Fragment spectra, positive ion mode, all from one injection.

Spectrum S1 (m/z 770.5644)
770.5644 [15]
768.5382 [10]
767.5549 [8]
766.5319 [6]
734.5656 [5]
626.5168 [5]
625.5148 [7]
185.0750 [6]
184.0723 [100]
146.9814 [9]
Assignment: Best ion formula, uncertain: C43H81NO8P+. RT 13.9 min.

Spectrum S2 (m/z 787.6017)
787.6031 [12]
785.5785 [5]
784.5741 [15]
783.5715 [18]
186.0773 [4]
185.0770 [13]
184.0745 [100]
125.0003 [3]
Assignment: Best ion formula, uncertain: C44H85NO8P+. Likely class: Glycerophospholipids. What was isolated is the M+1 isotope of that ion. (p = 0.85). RT 13.9 min.

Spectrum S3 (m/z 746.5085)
746.5104 [33] = C43H73NO7P+ precursor
744.5516 [37]
602.5186 [10]
601.5147 [9]
279.2713 [6]
185.0767 [7]
184.0740 [100]
164.0074 [11]
124.9993 [7]
120.9675 [7] = C2H2O4P+
Assignment: Best ion formula, uncertain: C43H73NO7P+. A better scan would help confirm this. (p = 0.68). RT 14.0 min.

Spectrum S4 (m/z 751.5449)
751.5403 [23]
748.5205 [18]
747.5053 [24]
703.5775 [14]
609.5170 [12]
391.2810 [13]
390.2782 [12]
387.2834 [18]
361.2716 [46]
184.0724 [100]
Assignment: Best ion formula, uncertain: C43H77NO7P+. What was isolated is the M+1 isotope of that ion. (p = 0.79). RT 14.1 min.

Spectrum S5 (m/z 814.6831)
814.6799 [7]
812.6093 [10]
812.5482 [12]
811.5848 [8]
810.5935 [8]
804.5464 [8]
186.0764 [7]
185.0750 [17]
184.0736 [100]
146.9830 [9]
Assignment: Best ion formula, uncertain: C47H94N2O6P+. What was isolated is the M+1 isotope of that ion. (p = 0.61). RT 14.1 min.

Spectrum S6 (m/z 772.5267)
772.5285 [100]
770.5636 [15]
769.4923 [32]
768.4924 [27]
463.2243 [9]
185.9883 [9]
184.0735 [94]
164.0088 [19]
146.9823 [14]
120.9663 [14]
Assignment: Best ion formula, uncertain: C45H75NO7P+. A better scan would help confirm this. RT 14.2 min.

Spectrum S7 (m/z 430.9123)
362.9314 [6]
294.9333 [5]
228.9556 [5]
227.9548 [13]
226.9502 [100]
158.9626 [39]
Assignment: Reads as inorganic or metal-containing ion. (p = 0.80). RT 14.2 min.

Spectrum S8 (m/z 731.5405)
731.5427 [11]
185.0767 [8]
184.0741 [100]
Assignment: Likely the lipid PC 32:2 (C40H76NO8P, [M+H]+). What was isolated is the M+1 isotope of that ion. (p = 0.80). RT 14.2 min.

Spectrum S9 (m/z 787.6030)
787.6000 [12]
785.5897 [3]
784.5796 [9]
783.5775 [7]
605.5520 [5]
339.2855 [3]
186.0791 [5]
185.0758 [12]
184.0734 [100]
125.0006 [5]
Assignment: Composition C44H85NO8P+; not identified further. What was isolated is the M+1 isotope of that ion. (p = 0.92). RT 15.1 min.

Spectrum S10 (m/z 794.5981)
794.5994 [9] = C46H85NO7P+ precursor
792.5838 [17]
791.5817 [7]
729.5248 [9]
728.5249 [7]
725.5584 [7]
605.5499 [12] = C39H73O4+ (loss of C7H12NO3P)
185.0762 [10]
184.0736 [100]
146.9827 [9]
Assignment: A weak lead: PC O-38:5, C46H84NO7P, [M+H]+. A better scan would help confirm this. (p = 0.54). RT 15.4 min.

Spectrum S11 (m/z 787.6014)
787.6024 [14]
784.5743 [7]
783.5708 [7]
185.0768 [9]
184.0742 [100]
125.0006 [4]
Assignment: Best ion formula, uncertain: C44H85NO8P+. What was isolated is the M+1 isotope of that ion. (p = 0.89). RT 15.7 min.

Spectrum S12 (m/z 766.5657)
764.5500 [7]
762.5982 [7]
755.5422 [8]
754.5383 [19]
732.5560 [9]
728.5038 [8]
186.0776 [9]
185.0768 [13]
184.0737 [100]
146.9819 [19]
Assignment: Best ion formula, uncertain: C40H81NO10P+. A better scan would help confirm this. (p = 0.70). RT 15.7 min.

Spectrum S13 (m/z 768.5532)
766.5659 [8]
755.5377 [16]
754.5342 [23] = C42H77NO8P+ (loss of CH2)
733.5519 [5]
732.5456 [12]
627.5346 [9] = C41H71O4+ (loss of C2H8NO4P)
621.4742 [8]
185.0751 [5]
184.0726 [100]
146.9808 [13]
Assignment: Best ion formula, uncertain: C43H79NO8P+. (p = 0.59). RT 15.9 min.

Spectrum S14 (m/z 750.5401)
750.5440 [24] = C43H77NO7P+ precursor
748.5818 [33]
610.5234 [9]
609.5248 [9] = C41H69O3+ (loss of C2H8NO4P)
571.4681 [19]
549.4832 [18]
390.2766 [17]
361.2739 [20] = C23H37O3+
184.0736 [100]
146.9824 [57]
Assignment: Best ion formula, uncertain: C43H77NO7P+. A better scan would help confirm this. (p = 0.82). RT 15.9 min.

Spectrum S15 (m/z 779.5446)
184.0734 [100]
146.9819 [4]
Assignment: Likely the lipid PC 36:6 (C44H76NO8P, [M+H]+). What was isolated is the M+1 isotope of that ion. (p = 0.75). RT 15.9 min.

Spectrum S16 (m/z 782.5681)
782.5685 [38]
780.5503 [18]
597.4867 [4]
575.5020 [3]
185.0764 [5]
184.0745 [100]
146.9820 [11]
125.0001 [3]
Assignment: Best ion formula, uncertain: C44H81NO8P+. (p = 0.70). RT 16.0 min.

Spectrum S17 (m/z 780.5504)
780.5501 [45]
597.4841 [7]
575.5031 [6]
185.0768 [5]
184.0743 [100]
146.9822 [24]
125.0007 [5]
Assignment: Best ion formula, uncertain: C42H80NNaO8P+. (p = 0.62). RT 16.0 min.

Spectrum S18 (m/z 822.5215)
822.5217 [29] = C45H77NO10P+ precursor
820.6105 [17]
755.5345 [15]
754.5323 [41]
572.4607 [12]
571.4714 [32] = C37H63O4+
549.4820 [16]
185.0726 [13]
184.0731 [100]
146.9813 [26]
Assignment: Ion C45H77NO10P+, likely [M+H]+ of C45H76NO10P; structure open. A better scan would help confirm this. (p = 0.84). RT 16.0 min.

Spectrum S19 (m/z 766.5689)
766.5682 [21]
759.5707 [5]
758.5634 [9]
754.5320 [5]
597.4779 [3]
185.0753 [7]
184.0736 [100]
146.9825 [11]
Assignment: Best ion formula, uncertain: C44H81NO7P+. Likely class: Glycerophospholipids. (p = 0.80). RT 16.1 min.

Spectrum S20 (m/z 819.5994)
819.5969 [9] = C47H84N2O7P+ precursor
816.6908 [5]
815.6990 [8]
759.5804 [9] = C45H80N2O5P+ (loss of C2H4O2)
758.5662 [6]
754.5345 [6]
597.4821 [5]
572.4678 [5] = C36H62NO4+
184.0730 [100]
146.9809 [18]
Assignment: A weak lead: SM 42:7;O3, C47H83N2O7P, [M+H]+. A better scan would help confirm this. (p = 0.62). RT 16.1 min.

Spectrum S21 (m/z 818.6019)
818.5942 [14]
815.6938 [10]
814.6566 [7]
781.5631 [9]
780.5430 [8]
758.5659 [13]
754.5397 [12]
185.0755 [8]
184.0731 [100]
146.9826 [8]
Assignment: Ion C48H85NO7P+, likely [M+H]+ of C48H84NO7P; structure open. (p = 0.76). RT 16.2 min.

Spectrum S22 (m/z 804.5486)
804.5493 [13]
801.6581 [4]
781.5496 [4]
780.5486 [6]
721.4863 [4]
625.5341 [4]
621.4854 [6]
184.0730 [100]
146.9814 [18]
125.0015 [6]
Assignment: Likely the lipid PC 38:7 (C46H78NO8P, [M+H]+). (p = 0.90). RT 16.2 min.

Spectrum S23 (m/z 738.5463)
738.5445 [20] = C42H77NO7P+ precursor
736.5719 [7]
735.5703 [23]
734.5638 [39]
378.2789 [8]
361.2748 [10] = C23H37O3+
186.0782 [13]
185.0784 [26]
184.0751 [100]
146.9844 [10]
Assignment: Best ion formula, uncertain: C42H77NO7P+. (p = 0.69). RT 16.3 min.

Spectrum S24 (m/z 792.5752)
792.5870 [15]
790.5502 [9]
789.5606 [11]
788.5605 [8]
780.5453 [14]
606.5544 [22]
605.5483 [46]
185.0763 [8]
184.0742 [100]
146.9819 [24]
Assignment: A weak lead: PC 34:1;O2, C42H82NO10P, [M+H]+. A better scan would help confirm this. (p = 0.66). RT 16.3 min.

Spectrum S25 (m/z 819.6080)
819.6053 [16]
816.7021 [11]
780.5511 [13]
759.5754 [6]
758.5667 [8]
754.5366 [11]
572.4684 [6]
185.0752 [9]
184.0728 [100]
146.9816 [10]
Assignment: Likely the lipid PC O-40:7 (C48H84NO7P, [M+H]+). What was isolated is the M+1 isotope of that ion. (p = 0.87). RT 16.3 min.

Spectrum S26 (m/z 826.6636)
826.6544 [20]
824.5363 [9]
823.5176 [10]
807.5818 [7]
806.5693 [8]
767.5722 [7]
754.5323 [7]
575.5056 [8] = C37H67O4+
184.0745 [100]
146.9827 [22]
Assignment: A weak lead: PC O-40:3, C48H92NO7P, [M+H]+. A better scan would help confirm this. (p = 0.66). RT 16.5 min.

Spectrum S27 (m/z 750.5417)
750.5462 [6] = C40H81NO7PS+ precursor
748.5833 [26]
611.5355 [8]
549.4888 [5] = C35H65O4+
388.2858 [5]
387.2909 [5]
361.2760 [5]
185.0759 [11]
184.0735 [100]
146.9824 [9]
Assignment: [M+H]+ of C40H80NO7PS; a weak lead is palmitoyl monothiophosphatidylcholine, CCCCCCCCCCCCCCCC(=O)OCC(COP(=O)([O-])OCC[N+](C)(C)C)SC(=O)CCCCCCCCCCCCCCC or something close to it. (p = 0.61). RT 16.5 min.
Candidates for C40H80NO7PS [M+H]+, with the chance of each: palmitoyl monothiophosphatidylcholine, CCCCCCCCCCCCCCCC(=O)OCC(COP(=O)([O-])OCC[N+](C)(C)C)SC(=O)CCCCCCCCCCCCCCC (0.12) | none of these (0.88)

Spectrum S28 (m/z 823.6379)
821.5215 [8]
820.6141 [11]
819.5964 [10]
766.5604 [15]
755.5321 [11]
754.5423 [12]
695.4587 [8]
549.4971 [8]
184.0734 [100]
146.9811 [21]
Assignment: A weak lead: SM 42:5;O3, C47H87N2O7P, [M+H]+. A better scan would help confirm this. (p = 0.66). RT 16.6 min.

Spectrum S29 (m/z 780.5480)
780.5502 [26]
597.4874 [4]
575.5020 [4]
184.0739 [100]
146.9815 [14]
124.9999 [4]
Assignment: Best ion formula, uncertain: C42H80NNaO8P+. Likely class: Glycerophospholipids. (p = 0.62). RT 16.6 min.

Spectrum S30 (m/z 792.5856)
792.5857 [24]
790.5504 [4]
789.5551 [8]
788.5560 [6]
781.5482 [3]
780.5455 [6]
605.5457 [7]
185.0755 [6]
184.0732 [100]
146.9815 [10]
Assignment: Ion C46H83NO7P+, likely [M+H]+ of C46H82NO7P; structure open. Likely class: Glycerophospholipids. (p = 0.81). RT 16.6 min.

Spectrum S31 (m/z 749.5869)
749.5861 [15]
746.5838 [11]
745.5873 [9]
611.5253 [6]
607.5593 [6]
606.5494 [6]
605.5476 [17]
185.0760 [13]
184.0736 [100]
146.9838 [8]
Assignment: A weak lead: PC 33:0, C41H82NO8P, [M+H]+. What was isolated is the M+1 isotope of that ion. (p = 0.50). RT 16.6 min.

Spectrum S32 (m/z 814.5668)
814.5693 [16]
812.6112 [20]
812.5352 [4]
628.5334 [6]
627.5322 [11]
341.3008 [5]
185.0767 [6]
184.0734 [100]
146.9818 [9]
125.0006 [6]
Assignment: Best ion formula, uncertain: C46H82NNaO7P+. Another ion of the same compound would help confirm this. (p = 0.76). RT 16.7 min.

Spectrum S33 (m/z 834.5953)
834.5940 [51] = C48H85NO8P+ precursor
832.5768 [7]
831.5552 [14]
830.5555 [11]
788.5586 [11] = C46H79NO7P+ (loss of C2H6O)
652.5493 [6]
207.9974 [13]
185.0811 [9]
184.0735 [100]
146.9827 [14]
Assignment: Ion C48H85NO8P+, likely [M+H]+ of C48H84NO8P; structure open. (p = 0.95). RT 16.7 min.

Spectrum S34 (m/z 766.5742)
766.5760 [34] = C44H81NO7P+ precursor
628.5378 [10]
627.5336 [23] = C41H71O4+ (loss of C3H10NO3P)
341.3043 [7] = C21H41O3+
185.0761 [6]
184.0744 [100]
125.0010 [4]
Assignment: Best ion formula, uncertain: C44H81NO7P+. (p = 0.87). RT 16.8 min.

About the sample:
Source: Homo sapiens
MS platform: maXis
Clinical group: cystic fibrosis
Material: lung tissue
Extract: ethyl acetate:methanol:water 2:2:1
Project: Cystic Fibrosis Human lung tissue
Keywords: cystic fibrosis, human tissue, lung
